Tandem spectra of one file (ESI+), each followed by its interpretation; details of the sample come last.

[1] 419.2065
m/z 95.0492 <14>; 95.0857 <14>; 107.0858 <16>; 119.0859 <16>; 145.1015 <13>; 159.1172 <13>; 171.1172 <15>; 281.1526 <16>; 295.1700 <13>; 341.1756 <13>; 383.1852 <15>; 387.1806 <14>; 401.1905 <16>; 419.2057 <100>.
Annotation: C23H31O7+; most likely C23H30O7 as [M+H]+. No structure assigned. It comes off at 8.7 min.
Annotated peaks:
- m/z 95.0492 C6H7O+
- m/z 95.0857 C7H11+
- m/z 107.0858 C8H11+
- m/z 119.0859 C9H11+
- m/z 145.1015 C11H13+
- m/z 159.1172 C12H15+
- m/z 171.1172 C13H15+
- m/z 295.1700 C20H23O2+
- m/z 341.1756 C21H25O4+
- m/z 383.1852 C23H27O5+
- m/z 387.1806 C22H27O6+
- m/z 419.2057 precursor

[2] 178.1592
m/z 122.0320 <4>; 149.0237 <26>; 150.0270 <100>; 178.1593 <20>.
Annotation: Composition C12H20N+; not identified further. This ion alone may not settle the call. Some main peaks are unassigned, so the spectrum may be mixed. It comes off at 9.0 min.

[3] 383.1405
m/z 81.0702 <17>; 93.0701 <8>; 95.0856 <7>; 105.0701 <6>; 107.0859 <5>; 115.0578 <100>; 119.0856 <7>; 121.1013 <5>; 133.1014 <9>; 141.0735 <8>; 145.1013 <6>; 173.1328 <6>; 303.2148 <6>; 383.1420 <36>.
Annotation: Low-mass fragments fit 173.1328 C13H17+, 145.1013 C11H13+, 133.1014 C10H13+, 121.1013 C9H13+, 119.0856 C9H11+, 107.0859 C8H11+, 105.0701 C8H9+, 95.0856 C7H11+, 93.0701 C7H9+, 81.0702 C6H9+. It comes off at 8.8 min.

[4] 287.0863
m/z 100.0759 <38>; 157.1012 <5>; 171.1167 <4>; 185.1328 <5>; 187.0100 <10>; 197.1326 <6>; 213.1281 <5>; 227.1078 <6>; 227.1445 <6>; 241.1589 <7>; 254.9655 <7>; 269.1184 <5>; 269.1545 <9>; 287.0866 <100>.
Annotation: Low-mass fragments fit 171.1167 C13H15+, 157.1012 C12H13+, 100.0759 C5H10NO+. It comes off at 8.8 min.

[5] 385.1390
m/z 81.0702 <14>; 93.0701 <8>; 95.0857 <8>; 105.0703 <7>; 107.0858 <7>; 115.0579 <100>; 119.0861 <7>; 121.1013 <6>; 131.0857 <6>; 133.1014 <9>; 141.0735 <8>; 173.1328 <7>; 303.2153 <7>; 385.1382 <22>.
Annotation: Low-mass fragments fit 173.1328 C13H17+, 133.1014 C10H13+, 131.0857 C10H11+, 121.1013 C9H13+, 119.0861 C9H11+, 107.0858 C8H11+, 105.0703 C8H9+, 95.0857 C7H11+, 93.0701 C7H9+, 81.0702 C6H9+. Tentative formulas, best first: C23H26ClOS+ (score 0.16, explains 92%). It comes off at 8.7 min.

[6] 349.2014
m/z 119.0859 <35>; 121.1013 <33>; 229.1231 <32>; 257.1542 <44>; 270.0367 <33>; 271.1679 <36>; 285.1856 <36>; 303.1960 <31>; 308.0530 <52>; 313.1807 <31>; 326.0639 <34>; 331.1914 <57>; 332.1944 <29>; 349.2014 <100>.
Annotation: C20H29O5+; most likely C20H28O5 as [M+H]+. No structure assigned. It comes off at 9.0 min.
Annotated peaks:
- m/z 119.0859 C9H11+
- m/z 121.1013 C9H13+
- m/z 229.1231 C15H17O2+
- m/z 257.1542 C17H21O2+
- m/z 285.1856 C19H25O2+
- m/z 303.1960 C19H27O3+
- m/z 313.1807 C20H25O3+
- m/z 331.1914 C20H27O4+
- m/z 349.2014 precursor

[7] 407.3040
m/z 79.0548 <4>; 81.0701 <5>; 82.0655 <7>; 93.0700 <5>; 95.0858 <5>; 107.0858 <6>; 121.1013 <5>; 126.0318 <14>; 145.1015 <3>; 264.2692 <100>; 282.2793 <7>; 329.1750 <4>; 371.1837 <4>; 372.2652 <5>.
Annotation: Low-mass fragments fit 107.0858 C8H11+, 95.0858 C7H11+, 82.0655 C5H8N+. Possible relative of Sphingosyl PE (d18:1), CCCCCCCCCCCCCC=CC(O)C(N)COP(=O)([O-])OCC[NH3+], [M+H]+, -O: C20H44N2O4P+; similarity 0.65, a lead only. It comes off at 9.0 min.

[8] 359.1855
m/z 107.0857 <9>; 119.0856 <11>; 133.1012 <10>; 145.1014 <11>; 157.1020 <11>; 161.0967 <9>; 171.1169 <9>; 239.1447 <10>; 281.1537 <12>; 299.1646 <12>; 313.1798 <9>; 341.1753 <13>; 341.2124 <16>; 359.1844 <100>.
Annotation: Composition C21H27O5+; not identified further. It comes off at 8.8 min.
Annotated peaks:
- m/z 107.0857 C8H11+
- m/z 119.0856 C9H11+
- m/z 133.1012 C10H13+
- m/z 145.1014 C11H13+
- m/z 157.1020 C12H13+
- m/z 161.0967 C11H13O+
- m/z 171.1169 C13H15+
- m/z 281.1537 C19H21O2+
- m/z 299.1646 C19H23O3+
- m/z 313.1798 C20H25O3+
- m/z 341.1753 C21H25O4+
- m/z 359.1844 precursor

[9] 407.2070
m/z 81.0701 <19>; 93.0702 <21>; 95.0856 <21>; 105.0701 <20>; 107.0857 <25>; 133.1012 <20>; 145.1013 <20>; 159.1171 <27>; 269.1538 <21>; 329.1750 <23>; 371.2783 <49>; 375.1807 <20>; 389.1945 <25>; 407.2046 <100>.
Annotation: C22H31O7+; most likely C22H30O7 as [M+H]+. No structure assigned. It comes off at 8.7 min.
Annotated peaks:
- m/z 81.0701 C6H9+
- m/z 93.0702 C7H9+
- m/z 95.0856 C7H11+
- m/z 105.0701 C8H9+
- m/z 107.0857 C8H11+
- m/z 133.1012 C10H13+
- m/z 145.1013 C11H13+
- m/z 159.1171 C12H15+
- m/z 269.1538 C18H21O2+
- m/z 329.1750 C20H25O4+
- m/z 375.1807 C21H27O6+
- m/z 407.2046 precursor

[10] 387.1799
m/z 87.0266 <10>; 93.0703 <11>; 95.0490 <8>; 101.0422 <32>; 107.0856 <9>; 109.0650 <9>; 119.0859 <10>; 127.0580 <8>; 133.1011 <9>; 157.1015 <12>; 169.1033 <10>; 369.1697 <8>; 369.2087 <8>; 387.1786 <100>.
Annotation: Ion formula probably C20H28NaO6+. This ion alone may not settle the call. It comes off at 8.7 min.
Annotated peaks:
- m/z 93.0703 C7H9+
- m/z 95.0490 C6H7O+
- m/z 107.0856 C8H11+
- m/z 109.0650 C7H9O+
- m/z 119.0859 C9H11+
- m/z 133.1011 C10H13+
- m/z 157.1015 C12H13+
- m/z 387.1786 precursor

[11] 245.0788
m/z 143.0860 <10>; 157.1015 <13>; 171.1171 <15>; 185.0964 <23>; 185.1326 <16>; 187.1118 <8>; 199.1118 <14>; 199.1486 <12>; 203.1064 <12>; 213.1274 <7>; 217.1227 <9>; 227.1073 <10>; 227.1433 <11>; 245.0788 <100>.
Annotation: C12H14NaO4+; most likely C12H14O4 as [M+Na]+. No structure assigned. It comes off at 8.9 min.

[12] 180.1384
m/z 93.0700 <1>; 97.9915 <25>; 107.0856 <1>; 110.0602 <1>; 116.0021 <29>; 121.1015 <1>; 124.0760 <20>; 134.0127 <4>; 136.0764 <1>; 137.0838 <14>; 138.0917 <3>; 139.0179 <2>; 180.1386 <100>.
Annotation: Composition C11H18NO+; not identified further. It comes off at 8.8 min.

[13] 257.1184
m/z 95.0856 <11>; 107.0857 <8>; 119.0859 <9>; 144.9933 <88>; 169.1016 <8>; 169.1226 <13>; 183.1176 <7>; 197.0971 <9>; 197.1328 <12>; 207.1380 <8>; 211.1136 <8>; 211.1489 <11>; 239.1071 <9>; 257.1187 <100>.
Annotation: Composition C16H17O3+; not identified further. Possibly formed in the source. It comes off at 8.9 min.

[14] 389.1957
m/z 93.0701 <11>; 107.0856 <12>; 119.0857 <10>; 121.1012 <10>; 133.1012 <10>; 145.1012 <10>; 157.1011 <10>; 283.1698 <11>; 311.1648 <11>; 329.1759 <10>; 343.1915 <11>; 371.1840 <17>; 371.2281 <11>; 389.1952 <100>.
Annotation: Composition C22H29O6+; not identified further. It comes off at 8.5 min.
Annotated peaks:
- m/z 93.0701 C7H9+
- m/z 107.0856 C8H11+
- m/z 119.0857 C9H11+
- m/z 121.1012 C9H13+
- m/z 133.1012 C10H13+
- m/z 145.1012 C11H13+
- m/z 157.1011 C12H13+
- m/z 283.1698 C19H23O2+
- m/z 311.1648 C20H23O3+
- m/z 329.1759 C20H25O4+
- m/z 343.1915 C21H27O4+
- m/z 389.1952 precursor

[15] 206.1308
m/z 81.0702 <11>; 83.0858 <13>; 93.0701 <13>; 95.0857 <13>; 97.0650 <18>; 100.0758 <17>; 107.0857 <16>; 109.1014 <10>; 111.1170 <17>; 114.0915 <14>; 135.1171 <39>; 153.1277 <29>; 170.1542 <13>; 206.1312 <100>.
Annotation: Ion formula probably C10H21ClNO+. It comes off at 8.6 min.
Annotated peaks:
- m/z 81.0702 C6H9+
- m/z 83.0858 C6H11+
- m/z 93.0701 C7H9+
- m/z 95.0857 C7H11+
- m/z 97.0650 C6H9O+
- m/z 100.0758 C5H10NO+
- m/z 107.0857 C8H11+
- m/z 109.1014 C8H13+
- m/z 111.1170 C8H15+
- m/z 114.0915 C6H12NO+
- m/z 170.1542 C10H20NO+
- m/z 206.1312 precursor

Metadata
Source given for the study: environmental samples
Acquired on: Q Exactive
Study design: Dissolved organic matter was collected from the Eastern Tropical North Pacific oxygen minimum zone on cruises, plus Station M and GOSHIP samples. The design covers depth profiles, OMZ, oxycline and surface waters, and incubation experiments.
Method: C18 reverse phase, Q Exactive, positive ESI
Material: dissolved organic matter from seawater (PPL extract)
Extract: solid phase extraction (PPL), methanol
Data set: Lab ETNP 2017 and 2018
